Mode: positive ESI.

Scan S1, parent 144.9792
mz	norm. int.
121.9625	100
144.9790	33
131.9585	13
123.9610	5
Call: Likely inorganic or metal-containing ion. A better scan would help confirm this. RT = 452 s

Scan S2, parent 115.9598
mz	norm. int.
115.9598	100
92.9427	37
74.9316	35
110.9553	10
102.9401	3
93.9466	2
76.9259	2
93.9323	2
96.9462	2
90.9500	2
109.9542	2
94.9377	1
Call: Likely inorganic or metal-containing ion. RT = 449 s

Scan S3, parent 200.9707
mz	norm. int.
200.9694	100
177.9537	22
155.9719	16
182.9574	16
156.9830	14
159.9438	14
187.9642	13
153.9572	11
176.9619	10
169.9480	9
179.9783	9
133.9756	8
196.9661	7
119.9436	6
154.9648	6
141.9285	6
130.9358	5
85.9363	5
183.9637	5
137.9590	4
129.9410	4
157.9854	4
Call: Likely inorganic or metal-containing ion. A better scan would help confirm this. RT = 448 s

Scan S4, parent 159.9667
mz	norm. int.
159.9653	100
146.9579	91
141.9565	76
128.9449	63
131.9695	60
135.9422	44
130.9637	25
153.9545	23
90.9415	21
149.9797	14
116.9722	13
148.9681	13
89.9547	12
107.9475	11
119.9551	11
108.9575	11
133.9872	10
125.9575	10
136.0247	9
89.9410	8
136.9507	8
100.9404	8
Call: Likely inorganic or metal-containing ion. RT = 457 s

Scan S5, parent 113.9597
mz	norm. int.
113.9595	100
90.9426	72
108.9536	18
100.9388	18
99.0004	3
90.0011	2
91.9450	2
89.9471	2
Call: Likely inorganic or metal-containing ion. RT = 452 s

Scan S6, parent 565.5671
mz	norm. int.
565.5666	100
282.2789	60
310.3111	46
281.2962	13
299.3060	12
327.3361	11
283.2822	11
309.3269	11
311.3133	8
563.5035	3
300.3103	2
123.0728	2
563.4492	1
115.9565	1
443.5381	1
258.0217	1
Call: Likely N-[2-(hexadecanoylamino)ethyl]octadecanamide, CCCCCCCCCCCCCCCCCC(=O)NCCNC(=O)CCCCCCCCCCCCCCC or a close isomer (C36H72N2O2, [M+H]+). RT = 442 s.
Peak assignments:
- 281.2962: C18H37N2+
- 282.2789: C18H36NO+
- 299.3060: C18H39N2O+
- 309.3269: C20H41N2+
- 310.3111: C20H40NO+
- 327.3361: C20H43N2O+
Ranked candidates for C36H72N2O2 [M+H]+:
- N-[2-(hexadecanoylamino)ethyl]octadecanamide, CCCCCCCCCCCCCCCCCC(=O)NCCNC(=O)CCCCCCCCCCCCCCC 0.72
- not listed 0.28

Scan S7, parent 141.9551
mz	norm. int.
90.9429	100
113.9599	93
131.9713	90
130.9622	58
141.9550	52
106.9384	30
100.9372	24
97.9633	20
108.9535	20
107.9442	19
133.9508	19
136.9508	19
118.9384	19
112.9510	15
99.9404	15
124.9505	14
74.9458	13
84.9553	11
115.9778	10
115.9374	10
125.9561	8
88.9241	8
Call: Likely inorganic or metal-containing ion. RT = 458 s

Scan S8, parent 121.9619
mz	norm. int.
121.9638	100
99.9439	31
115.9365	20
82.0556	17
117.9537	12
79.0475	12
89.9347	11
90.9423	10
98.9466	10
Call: Likely inorganic or metal-containing ion. A better scan would help confirm this. RT = 449 s

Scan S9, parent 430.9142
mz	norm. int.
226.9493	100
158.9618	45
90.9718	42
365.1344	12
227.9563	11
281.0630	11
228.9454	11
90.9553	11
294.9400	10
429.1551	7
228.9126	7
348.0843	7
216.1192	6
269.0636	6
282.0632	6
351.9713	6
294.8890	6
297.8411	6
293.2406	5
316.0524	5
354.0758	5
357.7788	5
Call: Likely inorganic or metal-containing ion. RT = 451 s

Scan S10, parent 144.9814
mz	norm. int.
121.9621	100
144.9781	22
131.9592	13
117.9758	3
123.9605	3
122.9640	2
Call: Likely inorganic or metal-containing ion. RT = 445 s

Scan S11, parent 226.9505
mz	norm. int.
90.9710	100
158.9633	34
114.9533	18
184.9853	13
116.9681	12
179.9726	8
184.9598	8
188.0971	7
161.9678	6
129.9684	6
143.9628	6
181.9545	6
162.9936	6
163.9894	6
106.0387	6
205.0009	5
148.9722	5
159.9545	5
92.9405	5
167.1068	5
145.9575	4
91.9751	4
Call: Reads as salt cluster ion (C3H3O6Na4+). A better scan would help confirm this. RT = 451 s

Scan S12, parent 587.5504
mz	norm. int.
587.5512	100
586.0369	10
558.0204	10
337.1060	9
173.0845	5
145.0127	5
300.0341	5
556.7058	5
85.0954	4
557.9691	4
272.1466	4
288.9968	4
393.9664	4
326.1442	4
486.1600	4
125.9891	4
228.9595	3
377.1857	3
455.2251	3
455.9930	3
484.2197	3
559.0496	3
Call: Ion formula C36H72N2NaO2+; adduct and structure open. This ion alone may not settle the call. RT = 444 s

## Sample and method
MS platform: maXis
Study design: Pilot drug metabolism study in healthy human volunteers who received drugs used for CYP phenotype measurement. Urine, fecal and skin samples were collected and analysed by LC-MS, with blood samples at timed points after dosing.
Sample metadata: run type: blank
Dataset: DrugMetabolism
